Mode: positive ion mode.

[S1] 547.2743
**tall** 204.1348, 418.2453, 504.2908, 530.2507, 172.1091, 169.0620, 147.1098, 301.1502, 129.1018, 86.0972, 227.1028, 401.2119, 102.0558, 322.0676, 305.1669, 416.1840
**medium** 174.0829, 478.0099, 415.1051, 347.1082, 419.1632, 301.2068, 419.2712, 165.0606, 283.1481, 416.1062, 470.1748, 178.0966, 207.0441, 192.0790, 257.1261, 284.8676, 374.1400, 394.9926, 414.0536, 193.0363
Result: Losses from the precursor: NH3 to 530.2507. By mass alone: 102.0558 C4H8NO2+, 86.0972 C5H12N+. RT = 34 s

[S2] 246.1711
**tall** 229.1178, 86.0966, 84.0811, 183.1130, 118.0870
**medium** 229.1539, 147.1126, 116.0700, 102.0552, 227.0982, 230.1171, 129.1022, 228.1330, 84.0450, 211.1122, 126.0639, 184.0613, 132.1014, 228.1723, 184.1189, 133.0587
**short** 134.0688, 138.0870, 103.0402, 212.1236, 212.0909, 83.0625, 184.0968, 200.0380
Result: By mass alone: 118.0870 C5H12NO2+, 116.0700 C5H10NO2+, 102.0552 C4H8NO2+, 86.0966 C5H12N+, 84.0811 C5H10N+, 84.0450 C4H6NO+. RT = 34 s

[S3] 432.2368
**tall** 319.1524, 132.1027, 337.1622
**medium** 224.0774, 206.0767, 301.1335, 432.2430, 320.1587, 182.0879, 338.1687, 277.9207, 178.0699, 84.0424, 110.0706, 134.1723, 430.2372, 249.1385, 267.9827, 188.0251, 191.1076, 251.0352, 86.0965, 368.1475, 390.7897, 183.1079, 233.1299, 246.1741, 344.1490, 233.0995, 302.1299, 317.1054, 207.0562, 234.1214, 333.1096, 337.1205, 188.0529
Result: By mass alone: 132.1027 C6H14NO2+, 110.0706 C5H8N3+, 86.0965 C5H12N+. RT = 36 s

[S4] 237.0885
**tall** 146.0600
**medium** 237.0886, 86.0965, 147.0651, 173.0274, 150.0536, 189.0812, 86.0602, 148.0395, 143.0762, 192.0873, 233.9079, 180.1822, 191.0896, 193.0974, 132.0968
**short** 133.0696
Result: Tentative composition C11H13N2O4+. This scan alone may not settle the call. Estimated probability 0.71. RT = 36 s.
Annotated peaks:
  m/z 86.0602 C4H8NO+
  m/z 146.0600 C9H8NO+ loss of C2H5NO3
  m/z 148.0395 C8H6NO2+ loss of C3H7NO2
  m/z 193.0974 C10H13N2O2+ loss of CO2
  m/z 237.0886 C11H13N2O4+ precursor

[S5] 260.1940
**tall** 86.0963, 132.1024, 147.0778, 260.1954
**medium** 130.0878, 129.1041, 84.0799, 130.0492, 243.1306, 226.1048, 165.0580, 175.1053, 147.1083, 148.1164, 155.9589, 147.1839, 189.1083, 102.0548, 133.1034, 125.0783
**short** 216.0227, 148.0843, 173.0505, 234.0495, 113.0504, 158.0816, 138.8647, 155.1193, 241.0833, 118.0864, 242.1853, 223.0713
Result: No confident match or formula. RT = 38 s

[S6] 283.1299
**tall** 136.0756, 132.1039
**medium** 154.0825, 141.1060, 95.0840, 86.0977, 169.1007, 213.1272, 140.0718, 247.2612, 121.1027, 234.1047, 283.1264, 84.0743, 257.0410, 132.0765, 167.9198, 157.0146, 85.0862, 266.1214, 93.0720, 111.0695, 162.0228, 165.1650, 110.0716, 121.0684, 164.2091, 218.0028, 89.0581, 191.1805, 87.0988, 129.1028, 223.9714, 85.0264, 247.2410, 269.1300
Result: By mass alone: 169.1007 C13H13+, 129.1028 C6H13N2O+. RT = 43 s

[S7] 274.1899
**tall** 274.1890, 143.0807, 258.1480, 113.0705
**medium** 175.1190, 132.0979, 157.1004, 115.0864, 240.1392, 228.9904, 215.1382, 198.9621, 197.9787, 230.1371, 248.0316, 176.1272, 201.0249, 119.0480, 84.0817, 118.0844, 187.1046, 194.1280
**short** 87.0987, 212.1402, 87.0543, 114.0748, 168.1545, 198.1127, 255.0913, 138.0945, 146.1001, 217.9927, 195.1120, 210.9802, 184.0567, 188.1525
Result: By mass alone: 115.0864 C5H11N2O+, 113.0705 C5H9N2O+, 84.0817 C5H10N+. RT = 43 s

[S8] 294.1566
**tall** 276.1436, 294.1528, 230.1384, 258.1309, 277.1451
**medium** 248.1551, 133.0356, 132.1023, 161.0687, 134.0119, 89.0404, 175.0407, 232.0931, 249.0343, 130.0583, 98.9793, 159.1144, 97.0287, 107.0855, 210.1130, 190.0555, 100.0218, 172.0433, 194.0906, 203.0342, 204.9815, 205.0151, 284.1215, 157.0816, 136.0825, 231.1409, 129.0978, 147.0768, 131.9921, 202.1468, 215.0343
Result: Ion formula C12H24NO7+; adduct and structure open. This scan alone may not settle the call. Estimated probability 0.92. RT = 44 s.
Annotated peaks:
  m/z 97.0287 C5H5O2+
  m/z 107.0855 C8H11+
  m/z 131.9921 C3H2NO5+
  m/z 132.1023 C6H14NO2+
  m/z 210.1130 C11H16NO3+ loss of CH8O4
  m/z 230.1384 C11H20NO4+ loss of CH2O2 + H2O
  m/z 276.1436 C12H22NO6+ loss of H2O
  m/z 294.1528 C12H24NO7+ precursor

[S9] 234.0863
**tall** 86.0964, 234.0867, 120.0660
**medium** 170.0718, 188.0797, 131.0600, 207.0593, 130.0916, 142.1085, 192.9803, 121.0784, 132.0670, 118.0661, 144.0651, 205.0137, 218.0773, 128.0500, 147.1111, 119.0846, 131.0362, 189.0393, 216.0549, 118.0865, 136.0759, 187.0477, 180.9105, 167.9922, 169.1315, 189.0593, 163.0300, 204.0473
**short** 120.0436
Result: Tentative formulas, best first: C11H12N3O3+ (score 0.55, explains 53%). The first would be C11H11N3O3 as [M+H]+. If C11H12N3O3+: fragment formulas: 170.0718 C10H8N3+, 136.0759 C8H10NO+, 131.0600 C8H7N2+, 128.0500 C9H6N+, 120.0436 C7H6NO+, 119.0846 C9H11+, 118.0661 C8H8N+. RT = 48 s

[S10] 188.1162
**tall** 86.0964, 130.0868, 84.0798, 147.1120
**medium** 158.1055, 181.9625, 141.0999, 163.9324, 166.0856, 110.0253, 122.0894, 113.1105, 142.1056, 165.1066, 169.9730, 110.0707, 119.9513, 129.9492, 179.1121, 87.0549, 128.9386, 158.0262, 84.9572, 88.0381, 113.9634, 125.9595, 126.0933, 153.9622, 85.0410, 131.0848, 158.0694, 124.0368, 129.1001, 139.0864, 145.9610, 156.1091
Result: Losses from the precursor: CH2O to 158.1055. By mass alone: 147.1120 C6H15N2O2+, 130.0868 C6H12NO2+, 110.0707 C5H8N3+, 86.0964 C5H12N+, 84.0798 C5H10N+. RT = 48 s

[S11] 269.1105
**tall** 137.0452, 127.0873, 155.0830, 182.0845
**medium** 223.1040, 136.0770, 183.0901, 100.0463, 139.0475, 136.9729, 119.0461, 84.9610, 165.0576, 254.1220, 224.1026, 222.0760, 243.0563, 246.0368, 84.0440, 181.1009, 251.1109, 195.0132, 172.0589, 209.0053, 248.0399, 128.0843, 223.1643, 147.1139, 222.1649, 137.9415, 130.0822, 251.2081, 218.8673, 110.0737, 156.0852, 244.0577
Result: By mass alone: 127.0873 C6H11N2O+, 84.0440 C4H6NO+. RT = 51 s

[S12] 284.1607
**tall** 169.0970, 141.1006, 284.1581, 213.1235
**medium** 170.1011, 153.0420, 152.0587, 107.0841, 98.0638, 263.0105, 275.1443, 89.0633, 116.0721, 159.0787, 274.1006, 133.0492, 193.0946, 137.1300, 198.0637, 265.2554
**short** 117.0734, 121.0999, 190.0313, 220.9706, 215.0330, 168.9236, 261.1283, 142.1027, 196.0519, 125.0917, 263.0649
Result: C13H22N3O4+; most likely C13H21N3O4 as [M+H]+. No structure assigned. Estimated probability 0.73. RT = 56 s.
Ranked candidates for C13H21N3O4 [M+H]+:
  Ala-Pro-Pro, CC(N)C(=O)N1CCCC1C(=O)N1CCCC1C(=O)O 0.38
  Pro-Ala-Pro, CC(NC(=O)C1CCCN1)C(=O)N1CCCC1C(=O)O 0.11
  something else 0.51
Annotated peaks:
  m/z 133.0492 C5H9O4+
  m/z 152.0587 C7H8N2O2+•
  m/z 153.0420 C7H7NO3+•
  m/z 169.0970 C8H13N2O2+
  m/z 213.1235 C10H17N2O3+ loss of C3H5NO
  m/z 284.1581 C13H22N3O4+ precursor

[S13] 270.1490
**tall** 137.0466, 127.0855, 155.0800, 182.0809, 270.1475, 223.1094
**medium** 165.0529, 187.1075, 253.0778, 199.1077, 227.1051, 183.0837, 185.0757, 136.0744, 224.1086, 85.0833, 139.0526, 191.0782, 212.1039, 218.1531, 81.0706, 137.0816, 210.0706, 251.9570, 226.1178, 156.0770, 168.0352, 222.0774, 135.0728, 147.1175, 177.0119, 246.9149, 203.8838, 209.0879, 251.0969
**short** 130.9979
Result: C17H20NO2+; most likely C17H19NO2 as [M+H]+. No structure assigned. Some main peaks are unassigned, so the spectrum may be mixed. RT = 57 s

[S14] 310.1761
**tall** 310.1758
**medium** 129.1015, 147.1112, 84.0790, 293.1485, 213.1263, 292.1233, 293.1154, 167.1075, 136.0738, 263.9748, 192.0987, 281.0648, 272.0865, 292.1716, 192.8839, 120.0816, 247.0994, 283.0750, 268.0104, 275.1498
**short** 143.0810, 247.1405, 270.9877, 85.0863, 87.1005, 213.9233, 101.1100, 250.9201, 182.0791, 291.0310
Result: C15H24N3O4+; most likely C15H23N3O4 as [M+H]+. No structure assigned. RT = 60 s

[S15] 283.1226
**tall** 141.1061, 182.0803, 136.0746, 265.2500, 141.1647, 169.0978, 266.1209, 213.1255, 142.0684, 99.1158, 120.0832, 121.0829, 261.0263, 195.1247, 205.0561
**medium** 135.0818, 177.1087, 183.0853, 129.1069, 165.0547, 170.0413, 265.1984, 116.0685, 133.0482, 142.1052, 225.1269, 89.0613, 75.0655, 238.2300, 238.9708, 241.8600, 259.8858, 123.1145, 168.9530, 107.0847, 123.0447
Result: By mass alone: 141.1647 C10H21+, 123.0447 C7H7O2+. RT = 79 s

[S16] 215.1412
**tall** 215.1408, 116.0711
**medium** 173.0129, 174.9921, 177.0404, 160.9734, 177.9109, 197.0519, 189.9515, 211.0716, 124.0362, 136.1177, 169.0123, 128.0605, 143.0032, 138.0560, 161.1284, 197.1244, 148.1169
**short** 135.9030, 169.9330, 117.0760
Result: By mass alone: 116.0711 C5H10NO2+. RT = 94 s

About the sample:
Organism: Homo sapiens
MS platform: maXis
Study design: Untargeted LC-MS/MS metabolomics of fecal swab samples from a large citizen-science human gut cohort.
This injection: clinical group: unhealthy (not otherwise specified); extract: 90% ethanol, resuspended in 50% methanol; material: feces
Study: AmericanGut3K dataset
